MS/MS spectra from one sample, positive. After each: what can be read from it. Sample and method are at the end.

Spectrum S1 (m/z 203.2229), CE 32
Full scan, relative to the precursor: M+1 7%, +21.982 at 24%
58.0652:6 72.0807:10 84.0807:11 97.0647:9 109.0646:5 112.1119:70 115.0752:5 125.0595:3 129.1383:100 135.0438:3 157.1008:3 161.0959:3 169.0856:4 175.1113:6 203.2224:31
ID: Tentatively Spermine, NCCCNCCCCNCCCN (C10H26N4, [M+H]+). A better scan would help confirm this. Confidence 0.51. Observed at 1.5 min.
Candidates for C10H26N4 [M+H]+, with the chance of each: Spermine, NCCCNCCCCNCCCN, p=0.51; other, p=0.49
Peaks: 203.2224: C10H27N4+ precursor; 129.1383: C7H17N2+ (loss of C3H10N2); 84.0807: C5H10N+ (loss of C5H17N3); 72.0807: C4H10N+ (loss of C6H17N3); 58.0652: C3H8N+ (loss of C7H19N3)

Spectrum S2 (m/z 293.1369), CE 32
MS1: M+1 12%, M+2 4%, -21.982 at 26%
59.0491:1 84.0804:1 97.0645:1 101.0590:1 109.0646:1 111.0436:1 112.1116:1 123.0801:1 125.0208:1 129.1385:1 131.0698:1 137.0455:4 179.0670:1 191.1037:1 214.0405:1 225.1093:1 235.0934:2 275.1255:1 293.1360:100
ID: Ion C12H22KN4O2+, likely [M+K]+ of C12H22N4O2; structure open. Another ion of the same compound would help confirm this. Confidence 0.71. Observed at 1.4 min.
Peaks: 293.1360: C12H22KN4O2+ precursor; 275.1255: C12H20KN4O+ (loss of H2O); 225.1093: C8H18KN4O+ (loss of C4H4O); 137.0455: C5H5N4O+ (loss of C7H17KO); 129.1385: C7H17N2+ (loss of C5H5KN2O2); 125.0208: C4H3N3O2+•; 112.1116: C7H14N+ (loss of C5H8KN3O2); 111.0436: C6H7O2+ (loss of C6H15KN4); 109.0646: C7H9O+ (loss of C5H13KN4O); 101.0590: C5H9O2+ (loss of C7H13KN4); 97.0645: C6H9O+ (loss of C6H13KN4O); 84.0804: C5H10N+; 59.0491: C3H7O+

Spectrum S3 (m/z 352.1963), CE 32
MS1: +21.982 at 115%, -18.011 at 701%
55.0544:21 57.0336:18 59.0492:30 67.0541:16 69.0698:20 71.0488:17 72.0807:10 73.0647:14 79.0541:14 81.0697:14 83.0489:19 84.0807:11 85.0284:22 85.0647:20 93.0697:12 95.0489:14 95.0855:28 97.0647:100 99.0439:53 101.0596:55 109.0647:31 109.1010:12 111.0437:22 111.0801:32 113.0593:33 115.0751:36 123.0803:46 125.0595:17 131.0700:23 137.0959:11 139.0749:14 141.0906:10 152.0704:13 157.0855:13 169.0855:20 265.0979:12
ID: Ion C15H30NO8+, likely [M+NH4]+ of C15H26O8; structure open. Confidence 0.89. Observed at 1.5 min.
Peaks: 169.0855: C9H13O3+ (loss of C6H17NO5); 157.0855: C8H13O3+ (loss of C7H17NO5); 152.0704: C8H10NO2+; 141.0906: C8H13O2+; 139.0749: C8H11O2+; 137.0959: C9H13O+; 131.0700: C6H11O3+; 125.0595: C7H9O2+; 115.0751: C6H11O2+; 113.0593: C6H9O2+; 111.0801: C7H11O+; 111.0437: C6H7O2+; 109.1010: C8H13+; 109.0647: C7H9O+; 101.0596: C5H9O2+; 99.0439: C5H7O2+; 97.0647: C6H9O+; 95.0855: C7H11+; 95.0489: C6H7O+; 93.0697: C7H9+; 85.0647: C5H9O+; 85.0284: C4H5O2+; 83.0489: C5H7O+; 81.0697: C6H9+; 79.0541: C6H7+; 73.0647: C4H9O+; 71.0488: C4H7O+; 69.0698: C5H9+; 67.0541: C5H7+; 59.0492: C3H7O+; 57.0336: C3H5O+; 55.0544: C4H7+

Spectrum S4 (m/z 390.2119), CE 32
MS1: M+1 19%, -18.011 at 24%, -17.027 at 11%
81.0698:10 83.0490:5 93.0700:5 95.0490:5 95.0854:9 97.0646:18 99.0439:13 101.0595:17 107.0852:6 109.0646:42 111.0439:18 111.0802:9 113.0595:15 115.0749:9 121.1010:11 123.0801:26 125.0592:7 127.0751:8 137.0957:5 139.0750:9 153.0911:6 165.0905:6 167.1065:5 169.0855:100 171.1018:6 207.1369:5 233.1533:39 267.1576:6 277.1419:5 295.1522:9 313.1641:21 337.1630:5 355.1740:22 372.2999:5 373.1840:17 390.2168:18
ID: Ion C18H32NO8+, likely [M+NH4]+ of C18H28O8; structure open. Confidence 0.86. Observed at 1.4 min.
Peaks: 373.1840: C18H29O8+ (loss of NH3); 355.1740: C18H27O7+ (loss of H2O + NH3); 337.1630: C18H25O6+ (loss of 2 H2O + NH3); 313.1641: C16H25O6+ (loss of C2H7NO2); 295.1522: C16H23O5+ (loss of C2H9NO3); 277.1419: C16H21O4+ (loss of C2H11NO4); 267.1576: C15H23O4+ (loss of C3H9NO4); 233.1533: C15H21O2+ (loss of C3H11NO6); 207.1369: C13H19O2+ (loss of C5H13NO6); 171.1018: C9H15O3+; 169.0855: C9H13O3+; 167.1065: C10H15O2+; 165.0905: C10H13O2+; 153.0911: C9H13O2+; 139.0750: C8H11O2+; 137.0957: C9H13O+; 127.0751: C7H11O2+; 125.0592: C7H9O2+; 115.0749: C6H11O2+; 113.0595: C6H9O2+; 111.0802: C7H11O+; 111.0439: C6H7O2+; 109.0646: C7H9O+; 107.0852: C8H11+; 101.0595: C5H9O2+; 99.0439: C5H7O2+; 97.0646: C6H9O+; 95.0854: C7H11+; 95.0490: C6H7O+; 93.0700: C7H9+; 83.0490: C5H7O+; 81.0698: C6H9+

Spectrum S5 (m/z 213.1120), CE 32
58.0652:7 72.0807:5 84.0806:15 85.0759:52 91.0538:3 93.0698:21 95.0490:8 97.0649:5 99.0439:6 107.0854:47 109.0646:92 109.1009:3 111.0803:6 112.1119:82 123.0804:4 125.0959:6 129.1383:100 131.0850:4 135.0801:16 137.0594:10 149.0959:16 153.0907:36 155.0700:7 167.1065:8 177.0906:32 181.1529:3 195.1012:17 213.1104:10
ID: Precursor loses 2 H2O to 177.0906, C2H4O2 to 153.0907. Low-mass fragments fit 107.0854 C8H11+, 97.0649 C6H9O+, 93.0698 C7H9+, 85.0759 C4H9N2+, 84.0806 C5H10N+, 72.0807 C4H10N+, 58.0652 C3H8N+. Commonly read as 84.0806 (lysine or pipecolate immonium), though other structures fit. The spectrum may be mixed. Observed at 1.5 min.

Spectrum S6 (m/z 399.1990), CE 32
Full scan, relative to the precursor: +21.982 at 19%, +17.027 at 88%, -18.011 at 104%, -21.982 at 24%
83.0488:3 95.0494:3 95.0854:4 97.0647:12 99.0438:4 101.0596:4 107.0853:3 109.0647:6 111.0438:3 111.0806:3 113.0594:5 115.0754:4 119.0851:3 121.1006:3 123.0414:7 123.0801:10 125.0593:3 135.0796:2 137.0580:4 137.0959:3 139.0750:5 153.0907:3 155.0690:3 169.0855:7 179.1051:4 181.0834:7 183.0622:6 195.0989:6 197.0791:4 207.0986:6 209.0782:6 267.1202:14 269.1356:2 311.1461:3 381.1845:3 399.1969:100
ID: Ion C18H32NaO8+, likely [M+Na]+ of C18H32O8; structure open. Confidence 0.88. Observed at 1.5 min.
Peaks: 399.1969: C18H32NaO8+ precursor; 311.1461: C14H24NaO6+ (loss of C4H8O2); 269.1356: C12H22NaO5+ (loss of C6H10O3); 267.1202: C12H20NaO5+ (loss of C6H12O3); 209.0782: C9H14NaO4+ (loss of C9H18O4); 207.0986: C10H16NaO3+ (loss of C8H16O5); 197.0791: C8H14NaO4+; 195.0989: C9H16NaO3+; 183.0622: C7H12NaO4+; 181.0834: C8H14NaO3+; 179.1051: C9H16NaO2+; 169.0855: C9H13O3+; 155.0690: C8H11O3+; 153.0907: C9H13O2+; 139.0750: C8H11O2+; 137.0959: C9H13O+; 137.0580: C6H10NaO2+; 135.0796: C9H11O+; 125.0593: C7H9O2+; 123.0414: C5H8NaO2+; 119.0851: C9H11+; 115.0754: C6H11O2+; 113.0594: C6H9O2+; 111.0806: C7H11O+; 111.0438: C6H7O2+; 109.0647: C7H9O+; 107.0853: C8H11+; 101.0596: C5H9O2+; 99.0438: C5H7O2+; 97.0647: C6H9O+; 95.0854: C7H11+; 95.0494: C6H7O+; 83.0488: C5H7O+

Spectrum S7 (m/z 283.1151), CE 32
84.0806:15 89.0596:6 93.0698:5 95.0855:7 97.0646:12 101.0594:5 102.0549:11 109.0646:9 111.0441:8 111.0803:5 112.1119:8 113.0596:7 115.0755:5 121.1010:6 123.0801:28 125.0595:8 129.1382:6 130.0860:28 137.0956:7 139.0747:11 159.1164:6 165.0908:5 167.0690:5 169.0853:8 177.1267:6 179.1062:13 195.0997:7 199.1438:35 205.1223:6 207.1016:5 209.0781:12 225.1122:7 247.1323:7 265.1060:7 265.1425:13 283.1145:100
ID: Low-mass fragments fit 159.1164 C12H15+, 129.1382 C7H17N2+, 115.0755 C6H11O2+, 112.1119 C7H14N+, 102.0549 C4H8NO2+, 95.0855 C7H11+, 93.0698 C7H9+, 89.0596 C4H9O2+, 84.0806 C5H10N+. Commonly read as 89.0596 (polyethylene glycol unit), 84.0806 (lysine or pipecolate immonium), though other structures fit. The spectrum may be mixed. Observed at 1.5 min.

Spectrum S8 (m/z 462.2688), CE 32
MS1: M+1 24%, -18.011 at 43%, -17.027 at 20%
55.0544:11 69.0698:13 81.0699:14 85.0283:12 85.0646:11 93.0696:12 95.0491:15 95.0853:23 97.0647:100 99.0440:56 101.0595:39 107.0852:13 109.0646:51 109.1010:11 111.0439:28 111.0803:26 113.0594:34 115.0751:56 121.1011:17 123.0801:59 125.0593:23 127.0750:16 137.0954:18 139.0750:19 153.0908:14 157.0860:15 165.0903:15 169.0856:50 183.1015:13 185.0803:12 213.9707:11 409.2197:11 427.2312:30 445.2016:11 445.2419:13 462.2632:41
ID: Candidate ion formulas, none certain: C22H40NO9+ (100% of fragment height). Top candidate: [M+NH4]+ of C22H36O9. Under C22H40NO9+: assigned ions: 445.2419 C22H37O9+, 427.2312 C22H35O8+, 409.2197 C22H33O7+, 185.0803 C9H13O4+, 183.1015 C10H15O3+, 169.0856 C9H13O3+, 165.0903 C10H13O2+, 157.0860 C8H13O3+, 153.0908 C9H13O2+, 139.0750 C8H11O2+, 137.0954 C9H13O+, 127.0750 C7H11O2+, 125.0593 C7H9O2+, 115.0751 C6H11O2+, 113.0594 C6H9O2+, 111.0803 C7H11O+, 111.0439 C6H7O2+, 109.1010 C8H13+, 109.0646 C7H9O+, 107.0852 C8H11+, 101.0595 C5H9O2+, 99.0440 C5H7O2+, 97.0647 C6H9O+, 95.0853 C7H11+, 95.0491 C6H7O+, 93.0696 C7H9+, 85.0646 C5H9O+, 85.0283 C4H5O2+, 81.0699 C6H9+, 69.0698 C5H9+, 55.0544 C4H7+. Precursor loses NH3 to 445.2419, H2O + NH3 to 427.2312. Observed at 1.5 min.

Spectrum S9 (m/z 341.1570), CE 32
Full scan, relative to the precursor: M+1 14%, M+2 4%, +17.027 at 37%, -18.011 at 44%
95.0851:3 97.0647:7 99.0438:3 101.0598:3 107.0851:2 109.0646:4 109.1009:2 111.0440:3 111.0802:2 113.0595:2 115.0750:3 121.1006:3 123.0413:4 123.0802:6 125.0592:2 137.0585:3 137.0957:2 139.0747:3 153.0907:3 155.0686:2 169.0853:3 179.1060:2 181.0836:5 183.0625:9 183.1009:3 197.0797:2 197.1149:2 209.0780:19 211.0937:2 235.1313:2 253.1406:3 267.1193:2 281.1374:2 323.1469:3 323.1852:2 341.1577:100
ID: Tentative composition C15H26NaO7+. Confidence 0.60. Observed at 1.5 min.
Peaks: 341.1577: C15H26NaO7+ precursor; 323.1469: C15H24NaO6+ (loss of H2O); 281.1374: C15H21O5+ (loss of H5NaO2); 267.1193: C12H20NaO5+ (loss of C3H6O2); 253.1406: C12H22NaO4+ (loss of C3H4O3); 211.0937: C9H16NaO4+ (loss of C6H10O3); 209.0780: C9H14NaO4+ (loss of C6H12O3); 197.1149: C9H18NaO3+ (loss of C6H8O4); 197.0797: C10H13O4+ (loss of C5H13NaO3); 183.1009: C10H15O3+ (loss of C5H11NaO4); 183.0625: C7H12NaO4+ (loss of C8H14O3); 181.0836: C8H14NaO3+ (loss of C7H12O4); 179.1060: C11H15O2+ (loss of C4H11NaO5); 169.0853: C9H13O3+ (loss of C6H13NaO4); 155.0686: C6H12NaO3+ (loss of C9H14O4); 153.0907: C9H13O2+ (loss of C6H13NaO5); 139.0747: C8H11O2+; 137.0957: C9H13O+; 137.0585: C8H9O2+; 125.0592: C7H9O2+; 123.0413: C5H8NaO2+; 115.0750: C6H11O2+; 113.0595: C6H9O2+; 111.0802: C7H11O+; 111.0440: C6H7O2+; 109.1009: C8H13+; 109.0646: C7H9O+; 107.0851: C8H11+; 101.0598: C5H9O2+; 99.0438: C5H7O2+; 97.0647: C6H9O+; 95.0851: C7H11+

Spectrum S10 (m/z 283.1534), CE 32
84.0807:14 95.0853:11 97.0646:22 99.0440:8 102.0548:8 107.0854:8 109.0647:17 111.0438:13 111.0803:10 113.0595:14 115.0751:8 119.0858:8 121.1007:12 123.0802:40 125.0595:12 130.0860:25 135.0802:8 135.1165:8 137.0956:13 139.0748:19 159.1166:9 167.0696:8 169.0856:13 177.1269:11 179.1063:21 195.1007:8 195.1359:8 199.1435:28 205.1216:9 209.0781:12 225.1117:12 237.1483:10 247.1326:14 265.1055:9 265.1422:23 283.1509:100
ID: Precursor loses H2O to 265.1422, 2 H2O to 247.1326, C6H10O4 to 137.0956. Low-mass fragments fit 159.1166 C12H15+, 135.1165 C10H15+, 119.0858 C9H11+, 107.0854 C8H11+, 102.0548 C4H8NO2+, 95.0853 C7H11+, 84.0807 C5H10N+. Commonly read as 84.0807 (lysine or pipecolate immonium), though other structures fit. The spectrum may be mixed. Observed at 1.5 min.

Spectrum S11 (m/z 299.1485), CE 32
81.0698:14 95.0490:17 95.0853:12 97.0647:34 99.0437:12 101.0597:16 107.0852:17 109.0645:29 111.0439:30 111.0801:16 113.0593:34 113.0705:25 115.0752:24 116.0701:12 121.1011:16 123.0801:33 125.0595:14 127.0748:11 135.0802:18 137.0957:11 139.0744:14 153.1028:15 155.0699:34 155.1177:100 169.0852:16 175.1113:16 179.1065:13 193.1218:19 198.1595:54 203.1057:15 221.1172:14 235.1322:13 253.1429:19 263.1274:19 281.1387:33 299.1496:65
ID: Tentative composition C15H23O6+. Confidence 0.70. The spectrum may be mixed. Observed at 1.5 min.
Peaks: 299.1496: C15H23O6+ precursor; 281.1387: C15H21O5+ (loss of H2O); 263.1274: C15H19O4+ (loss of 2 H2O); 253.1429: C14H21O4+ (loss of CH2O2); 235.1322: C14H19O3+ (loss of CH2O2 + H2O); 221.1172: C13H17O3+ (loss of C2H6O3); 203.1057: C13H15O2+ (loss of C2H8O4); 193.1218: C12H17O2+ (loss of C3H6O4); 179.1065: C11H15O2+ (loss of C4H8O4); 175.1113: C12H15O+ (loss of C3H8O5); 169.0852: C9H13O3+ (loss of C6H10O3); 155.0699: C8H11O3+ (loss of C7H12O3); 139.0744: C8H11O2+ (loss of C7H12O4); 137.0957: C9H13O+ (loss of C6H10O5); 135.0802: C9H11O+ (loss of C6H12O5); 127.0748: C7H11O2+ (loss of C8H12O4); 125.0595: C7H9O2+ (loss of C8H14O4); 115.0752: C6H11O2+ (loss of C9H12O4); 113.0593: C6H9O2+ (loss of C9H14O4); 111.0801: C7H11O+ (loss of C8H12O5); 111.0439: C6H7O2+ (loss of C9H16O4); 109.0645: C7H9O+ (loss of C8H14O5); 107.0852: C8H11+ (loss of C7H12O6); 101.0597: C5H9O2+ (loss of C10H14O4); 99.0437: C5H7O2+; 97.0647: C6H9O+; 95.0853: C7H11+; 95.0490: C6H7O+; 81.0698: C6H9+

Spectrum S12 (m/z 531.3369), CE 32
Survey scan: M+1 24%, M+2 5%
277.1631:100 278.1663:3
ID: Ion C24H44N8NaO4+, likely [2M+Na]+ of C12H22N4O2; structure open. Another ion of the same compound would help confirm this. Confidence 0.71. Observed at 1.5 min.

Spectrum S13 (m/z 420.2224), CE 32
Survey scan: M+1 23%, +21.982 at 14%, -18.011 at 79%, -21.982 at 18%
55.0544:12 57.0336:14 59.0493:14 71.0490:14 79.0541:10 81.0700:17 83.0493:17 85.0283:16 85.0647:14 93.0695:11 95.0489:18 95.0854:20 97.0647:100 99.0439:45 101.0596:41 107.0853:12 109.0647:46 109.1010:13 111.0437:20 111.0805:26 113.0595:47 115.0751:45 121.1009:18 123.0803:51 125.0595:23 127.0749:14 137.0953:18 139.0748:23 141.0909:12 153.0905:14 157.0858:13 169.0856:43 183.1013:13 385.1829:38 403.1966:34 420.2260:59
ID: Candidate ion formulas, none certain: C19H34NO9+ (100% of fragment height). Top candidate: [M+NH4]+ of C19H30O9. Under C19H34NO9+: assigned ions: 403.1966 C19H31O9+, 385.1829 C19H29O8+, 183.1013 C10H15O3+, 169.0856 C9H13O3+, 157.0858 C8H13O3+, 153.0905 C9H13O2+, 141.0909 C8H13O2+, 139.0748 C8H11O2+, 137.0953 C9H13O+, 127.0749 C7H11O2+, 125.0595 C7H9O2+, 115.0751 C6H11O2+, 113.0595 C6H9O2+, 111.0805 C7H11O+, 111.0437 C6H7O2+, 109.1010 C8H13+, 109.0647 C7H9O+, 107.0853 C8H11+, 101.0596 C5H9O2+, 99.0439 C5H7O2+, 97.0647 C6H9O+, 95.0854 C7H11+, 95.0489 C6H7O+, 93.0695 C7H9+, 85.0647 C5H9O+, 85.0283 C4H5O2+, 83.0493 C5H7O+, 81.0700 C6H9+, 79.0541 C6H7+, 71.0490 C4H7O+, 59.0493 C3H7O+, 57.0336 C3H5O+, 55.0544 C4H7+. Precursor loses NH3 to 403.1966, H2O + NH3 to 385.1829. Observed at 1.5 min.

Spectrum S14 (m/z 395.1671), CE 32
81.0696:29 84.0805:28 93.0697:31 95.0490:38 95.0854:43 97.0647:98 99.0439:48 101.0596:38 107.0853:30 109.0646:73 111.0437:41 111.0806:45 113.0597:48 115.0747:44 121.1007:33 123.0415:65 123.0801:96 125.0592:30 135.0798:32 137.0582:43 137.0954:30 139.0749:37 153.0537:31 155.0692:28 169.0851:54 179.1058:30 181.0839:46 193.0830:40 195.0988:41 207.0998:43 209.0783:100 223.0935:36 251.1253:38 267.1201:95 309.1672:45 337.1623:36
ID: Precursor loses C3H2O3 to 309.1672. Low-mass fragments fit 111.0806 C7H11O+, 107.0853 C8H11+, 95.0854 C7H11+, 93.0697 C7H9+, 84.0805 C5H10N+, 81.0696 C6H9+. Commonly read as 84.0805 (lysine or pipecolate immonium), though other structures fit. The spectrum may be mixed. Observed at 1.5 min.

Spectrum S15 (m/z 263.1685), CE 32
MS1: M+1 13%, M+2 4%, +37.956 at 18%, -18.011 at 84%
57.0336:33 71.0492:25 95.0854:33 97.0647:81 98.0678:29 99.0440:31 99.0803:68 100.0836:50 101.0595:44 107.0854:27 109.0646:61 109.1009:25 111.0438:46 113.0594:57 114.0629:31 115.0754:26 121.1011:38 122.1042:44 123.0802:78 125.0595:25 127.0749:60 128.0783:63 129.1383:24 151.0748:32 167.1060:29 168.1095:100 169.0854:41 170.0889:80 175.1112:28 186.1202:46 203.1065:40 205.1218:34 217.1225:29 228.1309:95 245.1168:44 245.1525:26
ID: The ion is C12H24NO5+. The selected precursor is its M+1 isotope peak. Confidence 0.97. Observed at 1.5 min.

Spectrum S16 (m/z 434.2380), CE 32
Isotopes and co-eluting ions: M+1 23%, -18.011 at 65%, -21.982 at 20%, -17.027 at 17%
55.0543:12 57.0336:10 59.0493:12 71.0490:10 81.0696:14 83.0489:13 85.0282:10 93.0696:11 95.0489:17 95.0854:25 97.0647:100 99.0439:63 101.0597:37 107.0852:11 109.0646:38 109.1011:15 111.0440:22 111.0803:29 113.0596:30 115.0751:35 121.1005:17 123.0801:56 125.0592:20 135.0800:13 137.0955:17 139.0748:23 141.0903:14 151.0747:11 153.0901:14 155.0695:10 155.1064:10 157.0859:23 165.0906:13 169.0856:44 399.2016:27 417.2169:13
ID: Tentative composition C20H36NO9+. Confidence 0.62. Observed at 1.5 min.
Peaks: 399.2016: C20H31O8+ (loss of H2O + NH3); 169.0856: C9H13O3+; 165.0906: C10H13O2+; 157.0859: C8H13O3+; 155.1064: C9H15O2+; 155.0695: C8H11O3+; 153.0901: C9H13O2+; 151.0747: C9H11O2+; 141.0903: C8H13O2+; 139.0748: C8H11O2+; 137.0955: C9H13O+; 135.0800: C9H11O+; 125.0592: C7H9O2+; 115.0751: C6H11O2+; 113.0596: C6H9O2+; 111.0803: C7H11O+; 111.0440: C6H7O2+; 109.1011: C8H13+; 109.0646: C7H9O+; 107.0852: C8H11+; 101.0597: C5H9O2+; 99.0439: C5H7O2+; 97.0647: C6H9O+; 95.0854: C7H11+; 95.0489: C6H7O+; 93.0696: C7H9+; 85.0282: C4H5O2+; 83.0489: C5H7O+; 81.0696: C6H9+; 71.0490: C4H7O+; 59.0493: C3H7O+; 57.0336: C3H5O+; 55.0543: C4H7+

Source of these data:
Species: Mus musculus
Mass spectrometer: Thermo Q Exactive HF hybrid Orbitrap
Sample: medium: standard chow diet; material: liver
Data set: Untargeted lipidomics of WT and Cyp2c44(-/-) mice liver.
